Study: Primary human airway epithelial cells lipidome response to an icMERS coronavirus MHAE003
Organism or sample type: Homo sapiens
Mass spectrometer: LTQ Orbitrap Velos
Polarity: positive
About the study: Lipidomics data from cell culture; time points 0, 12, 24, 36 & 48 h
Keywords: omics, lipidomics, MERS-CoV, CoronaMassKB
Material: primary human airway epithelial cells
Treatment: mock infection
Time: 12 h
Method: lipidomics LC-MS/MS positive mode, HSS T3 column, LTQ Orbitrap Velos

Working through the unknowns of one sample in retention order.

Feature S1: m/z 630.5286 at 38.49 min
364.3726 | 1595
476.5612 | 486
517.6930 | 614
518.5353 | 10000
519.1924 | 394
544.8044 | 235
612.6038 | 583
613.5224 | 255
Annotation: Reads as inorganic or metal-containing ion. A better scan would help confirm this.

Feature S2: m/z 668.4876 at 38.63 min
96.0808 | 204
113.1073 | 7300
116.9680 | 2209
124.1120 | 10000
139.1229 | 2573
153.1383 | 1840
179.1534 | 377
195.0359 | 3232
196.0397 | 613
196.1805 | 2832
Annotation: Small ions: 153.1383 C9H17N2+, 139.1229 C8H15N2+, 124.1120 C8H14N+, 113.1073 C6H13N2+.

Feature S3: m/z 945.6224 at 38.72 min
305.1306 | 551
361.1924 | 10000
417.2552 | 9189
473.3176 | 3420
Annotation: Tentative composition C58H91O6P2+.
Ranked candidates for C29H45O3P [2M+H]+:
  bis(2,4-ditert-butylphenyl) methyl phosphite, COP(Oc1ccc(C(C)(C)C)cc1C(C)(C)C)Oc1ccc(C(C)(C)C)cc1C(C)(C)C, p=29%
  CC(C)(C)c1ccc(OP(C)(=O)Oc2ccc(C(C)(C)C)cc2C(C)(C)C)c(C(C)(C)C)c1, p=11%
  none of these, p=60%

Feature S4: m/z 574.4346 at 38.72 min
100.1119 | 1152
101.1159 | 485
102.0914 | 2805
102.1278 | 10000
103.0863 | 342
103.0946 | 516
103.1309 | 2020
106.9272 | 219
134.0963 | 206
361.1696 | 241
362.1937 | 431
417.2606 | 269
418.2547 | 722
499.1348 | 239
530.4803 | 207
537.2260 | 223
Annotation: Small ions: 102.1278 C6H16N+, 100.1119 C6H14N+.

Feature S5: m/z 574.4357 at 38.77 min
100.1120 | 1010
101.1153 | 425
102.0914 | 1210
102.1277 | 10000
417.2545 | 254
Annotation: Small ions: 102.1277 C6H16N+, 100.1120 C6H14N+.

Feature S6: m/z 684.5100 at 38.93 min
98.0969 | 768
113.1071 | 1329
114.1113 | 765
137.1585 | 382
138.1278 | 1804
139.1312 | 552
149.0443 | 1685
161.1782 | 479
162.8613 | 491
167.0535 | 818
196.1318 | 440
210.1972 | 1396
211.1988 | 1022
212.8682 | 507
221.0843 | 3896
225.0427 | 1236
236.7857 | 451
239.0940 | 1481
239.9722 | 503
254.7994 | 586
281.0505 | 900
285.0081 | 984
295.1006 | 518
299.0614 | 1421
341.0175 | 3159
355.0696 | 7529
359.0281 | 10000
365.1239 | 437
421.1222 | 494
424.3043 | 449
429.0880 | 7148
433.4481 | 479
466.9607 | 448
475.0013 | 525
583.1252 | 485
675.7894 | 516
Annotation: Reads as siloxane background ion.

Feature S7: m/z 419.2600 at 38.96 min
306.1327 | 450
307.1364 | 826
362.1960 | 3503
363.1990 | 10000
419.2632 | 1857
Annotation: Precursor loses C4H8 to 363.1990. Tentative formulas, best first: C21H39O8+ (92% of fragment height).

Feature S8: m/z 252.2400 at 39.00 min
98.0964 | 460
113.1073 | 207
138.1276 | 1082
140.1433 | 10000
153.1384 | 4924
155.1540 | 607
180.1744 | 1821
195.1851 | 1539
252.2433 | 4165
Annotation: Ion C15H30N3+, likely [M+H]+ of C15H29N3; structure open.
Peak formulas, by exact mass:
  252.2433: precursor
  195.1851: C12H23N2+ (C3H7N lost)
  180.1744: C12H22N+ (C3H8N2 lost)
  155.1540: C9H19N2+ (C6H11N lost)
  153.1384: C9H17N2+ (C6H13N lost)
  140.1433: C9H18N+ (C6H12N2 lost)
  138.1276: C9H16N+ (C6H14N2 lost)
  98.0964: C6H12N+ (C9H18N2 lost)
